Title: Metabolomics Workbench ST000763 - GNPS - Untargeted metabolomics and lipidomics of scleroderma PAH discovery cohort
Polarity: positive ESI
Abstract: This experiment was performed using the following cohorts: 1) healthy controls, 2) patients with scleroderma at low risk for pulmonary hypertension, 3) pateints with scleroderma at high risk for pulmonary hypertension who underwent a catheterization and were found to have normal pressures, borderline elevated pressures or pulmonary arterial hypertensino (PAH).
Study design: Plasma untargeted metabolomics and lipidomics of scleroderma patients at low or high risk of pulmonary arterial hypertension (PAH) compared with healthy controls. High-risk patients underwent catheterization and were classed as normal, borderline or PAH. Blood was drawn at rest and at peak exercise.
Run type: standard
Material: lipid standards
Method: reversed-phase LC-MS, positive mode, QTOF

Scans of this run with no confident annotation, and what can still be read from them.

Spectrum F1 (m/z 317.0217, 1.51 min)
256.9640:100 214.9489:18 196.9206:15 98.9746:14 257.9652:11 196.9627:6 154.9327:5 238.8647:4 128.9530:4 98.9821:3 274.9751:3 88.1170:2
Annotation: Reads as inorganic or metal-containing ion. (p = 0.80)

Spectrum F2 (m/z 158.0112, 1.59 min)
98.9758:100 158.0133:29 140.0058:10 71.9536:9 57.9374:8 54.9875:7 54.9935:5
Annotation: Reads as inorganic or metal-containing ion. (p = 0.80)

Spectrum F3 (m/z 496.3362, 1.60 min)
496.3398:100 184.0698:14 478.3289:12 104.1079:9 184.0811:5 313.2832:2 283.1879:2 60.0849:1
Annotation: The ion is C24H51NO7P+.

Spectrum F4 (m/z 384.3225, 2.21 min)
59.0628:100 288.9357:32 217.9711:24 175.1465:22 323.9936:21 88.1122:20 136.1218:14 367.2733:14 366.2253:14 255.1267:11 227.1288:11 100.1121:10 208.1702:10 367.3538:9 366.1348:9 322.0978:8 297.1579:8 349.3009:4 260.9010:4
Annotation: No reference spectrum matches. No confident formula. Fragments with one fitting formula: 100.1121 C6H14N+, 88.1122 C5H14N+.

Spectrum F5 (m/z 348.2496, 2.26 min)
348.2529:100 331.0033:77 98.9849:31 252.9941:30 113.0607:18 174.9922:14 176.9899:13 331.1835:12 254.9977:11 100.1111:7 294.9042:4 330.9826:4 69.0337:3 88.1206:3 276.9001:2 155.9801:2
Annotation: Tentative composition C19H35NNaO3+. Another ion of the same compound would help confirm this.

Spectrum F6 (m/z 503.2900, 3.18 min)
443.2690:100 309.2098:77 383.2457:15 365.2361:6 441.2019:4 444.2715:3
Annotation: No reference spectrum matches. Tentative formulas, best first: C31H39N2O4+ 0.26. Precursor loses C2H4O2 to 443.2690.

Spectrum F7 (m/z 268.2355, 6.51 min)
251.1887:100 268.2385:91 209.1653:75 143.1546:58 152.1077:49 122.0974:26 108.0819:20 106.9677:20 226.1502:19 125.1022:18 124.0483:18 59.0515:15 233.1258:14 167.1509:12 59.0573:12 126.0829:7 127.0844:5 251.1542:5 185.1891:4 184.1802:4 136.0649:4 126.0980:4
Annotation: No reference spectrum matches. No confident formula. Fragments with one fitting formula: 143.1546 C8H19N2+.

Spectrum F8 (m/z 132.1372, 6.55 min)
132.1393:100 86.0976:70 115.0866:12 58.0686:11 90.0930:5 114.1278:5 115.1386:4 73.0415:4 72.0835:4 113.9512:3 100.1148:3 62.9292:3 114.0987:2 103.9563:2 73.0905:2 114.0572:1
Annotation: Tentative composition C7H18NO+. This scan alone may not settle the call. (p = 0.61).
Peak assignments: 86.0976 C5H12N+ (C2H6O lost); 114.1278 C7H16N+ (H2O lost); 132.1393 C7H18NO+ (precursor)

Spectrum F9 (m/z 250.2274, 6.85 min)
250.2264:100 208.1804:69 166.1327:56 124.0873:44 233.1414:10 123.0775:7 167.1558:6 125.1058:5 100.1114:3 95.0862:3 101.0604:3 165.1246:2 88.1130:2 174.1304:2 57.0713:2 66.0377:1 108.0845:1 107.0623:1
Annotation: Tentative composition C15H28N3+. This scan alone may not settle the call. (p = 0.79).
Peak assignments: 95.0862 C7H11+; 100.1114 C6H14N+; 124.0873 C6H10N3+; 208.1804 C12H22N3+ (C3H6 lost); 250.2264 C15H28N3+ (precursor)

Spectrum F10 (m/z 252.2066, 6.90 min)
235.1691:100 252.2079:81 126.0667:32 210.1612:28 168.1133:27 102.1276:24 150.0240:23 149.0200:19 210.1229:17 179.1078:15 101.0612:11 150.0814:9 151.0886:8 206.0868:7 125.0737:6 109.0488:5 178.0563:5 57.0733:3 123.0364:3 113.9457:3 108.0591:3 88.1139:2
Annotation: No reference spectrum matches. Tentative formulas, best first: C14H26N3O+ 0.09. Precursor loses C3H6 to 210.1612. Fragments with one fitting formula: 102.1276 C6H16N+.

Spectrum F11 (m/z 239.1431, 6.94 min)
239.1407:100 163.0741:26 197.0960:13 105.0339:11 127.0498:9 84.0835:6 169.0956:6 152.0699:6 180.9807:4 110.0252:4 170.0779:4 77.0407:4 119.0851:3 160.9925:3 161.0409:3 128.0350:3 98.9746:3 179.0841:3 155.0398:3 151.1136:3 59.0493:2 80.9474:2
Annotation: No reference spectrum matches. No confident formula. Precursor loses C3H6 to 197.0960. Fragments with one fitting formula: 59.0493 C3H7O+.

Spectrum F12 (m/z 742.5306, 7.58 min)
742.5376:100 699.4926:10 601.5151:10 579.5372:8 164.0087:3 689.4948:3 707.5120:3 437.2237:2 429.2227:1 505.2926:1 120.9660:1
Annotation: A weak lead: PE 34:0, C39H78NO8P, [M+Na]+. (p = 0.64).
Peak assignments: 164.0087 C2H8NNaO4P+; 601.5151 C37H70NaO4+; 699.4926 C37H73NaO8P+ (C2H5N lost); 742.5376 C39H78NNaO8P+ (precursor)

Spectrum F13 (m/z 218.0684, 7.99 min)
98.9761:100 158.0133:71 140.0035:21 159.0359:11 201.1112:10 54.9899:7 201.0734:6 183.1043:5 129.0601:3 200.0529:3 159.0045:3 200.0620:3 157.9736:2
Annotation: Reads as calcium adduct ion (CaC5H17NO4Na+). (p = 0.55)

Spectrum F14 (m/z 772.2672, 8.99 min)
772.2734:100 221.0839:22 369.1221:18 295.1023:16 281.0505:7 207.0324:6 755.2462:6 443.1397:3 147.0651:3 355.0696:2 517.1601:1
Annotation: Reads as siloxane background ion. (p = 0.95)

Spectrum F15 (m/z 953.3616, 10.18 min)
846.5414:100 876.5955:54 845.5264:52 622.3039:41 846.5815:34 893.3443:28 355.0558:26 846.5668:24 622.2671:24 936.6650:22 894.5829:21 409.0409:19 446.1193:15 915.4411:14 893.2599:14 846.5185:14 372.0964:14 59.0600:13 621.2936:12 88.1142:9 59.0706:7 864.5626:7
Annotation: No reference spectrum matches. No confident formula. Precursor loses C2H4O2 to 893.3443. Fragments with one fitting formula: 59.0600 C2H7N2+.
